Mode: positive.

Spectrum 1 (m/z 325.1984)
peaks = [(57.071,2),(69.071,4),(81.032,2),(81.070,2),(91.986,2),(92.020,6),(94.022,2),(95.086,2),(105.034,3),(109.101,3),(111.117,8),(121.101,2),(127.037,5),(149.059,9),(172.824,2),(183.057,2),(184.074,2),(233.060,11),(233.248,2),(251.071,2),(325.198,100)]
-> C16H30NaO5+; most likely C16H30O5 as [M+Na]+. No structure assigned. This ion alone may not settle the call. Estimated probability 0.89. RT = 2.6 min.
Fragment ions: m/z 325.198 precursor | m/z 149.059 C9H9O2+ | m/z 127.037 C4H8NaO3+ | m/z 121.101 C9H13+ | m/z 111.117 C8H15+ | m/z 109.101 C8H13+ | m/z 105.034 C7H5O+ | m/z 95.086 C7H11+ | m/z 81.070 C6H9+ | m/z 81.032 C3H6NaO+ | m/z 69.071 C5H9+ | m/z 57.071 C4H9+

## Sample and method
Sample origin: Homo sapiens
Instrument: Q-Exactive MS
Study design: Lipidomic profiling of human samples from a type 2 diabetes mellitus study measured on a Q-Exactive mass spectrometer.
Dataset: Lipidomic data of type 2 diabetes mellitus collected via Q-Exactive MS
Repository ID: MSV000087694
